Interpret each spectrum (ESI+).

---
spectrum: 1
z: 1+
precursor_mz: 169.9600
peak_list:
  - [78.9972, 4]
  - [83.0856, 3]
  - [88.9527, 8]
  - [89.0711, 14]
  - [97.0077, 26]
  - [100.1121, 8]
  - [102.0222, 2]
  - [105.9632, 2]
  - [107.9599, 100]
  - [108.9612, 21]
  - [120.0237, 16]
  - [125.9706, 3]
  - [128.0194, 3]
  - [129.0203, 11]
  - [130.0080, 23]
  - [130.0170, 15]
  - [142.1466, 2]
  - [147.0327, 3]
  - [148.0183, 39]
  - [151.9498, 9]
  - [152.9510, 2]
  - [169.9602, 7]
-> Unassigned. Retention time: 0.6 min.

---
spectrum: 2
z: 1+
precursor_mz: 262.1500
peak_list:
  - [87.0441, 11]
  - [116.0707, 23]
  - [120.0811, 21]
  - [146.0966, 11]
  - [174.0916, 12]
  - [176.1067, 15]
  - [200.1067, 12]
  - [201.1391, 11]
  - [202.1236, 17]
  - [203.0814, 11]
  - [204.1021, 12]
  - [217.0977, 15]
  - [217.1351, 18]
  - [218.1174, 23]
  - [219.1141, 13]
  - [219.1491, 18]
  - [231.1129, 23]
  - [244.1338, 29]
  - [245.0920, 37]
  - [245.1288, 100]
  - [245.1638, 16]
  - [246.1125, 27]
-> No confident match or formula. Retention time: 0.7 min.

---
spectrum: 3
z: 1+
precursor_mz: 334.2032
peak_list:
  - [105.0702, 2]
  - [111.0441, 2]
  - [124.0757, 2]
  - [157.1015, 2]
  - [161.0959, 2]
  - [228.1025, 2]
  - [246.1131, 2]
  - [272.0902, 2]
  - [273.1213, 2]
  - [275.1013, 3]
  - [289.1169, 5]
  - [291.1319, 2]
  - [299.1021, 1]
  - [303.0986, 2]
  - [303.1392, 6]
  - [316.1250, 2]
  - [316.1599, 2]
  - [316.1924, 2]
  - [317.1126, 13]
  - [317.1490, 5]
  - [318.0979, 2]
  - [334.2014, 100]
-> Precursor loses H2O to 316.1924. Low-mass fragments fit 157.1015 C12H13+, 105.0702 C8H9+. Retention time: 0.7 min.

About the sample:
Source given for the study: environmental samples
Instrument: Q Exactive
Preparation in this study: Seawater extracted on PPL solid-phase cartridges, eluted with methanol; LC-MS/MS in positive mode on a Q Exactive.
Material: seawater dissolved organic matter
Method: positive mode
Extract: PPL solid-phase extraction
Dataset: Marine DOM Hawaii K-Bay Survey
Tags: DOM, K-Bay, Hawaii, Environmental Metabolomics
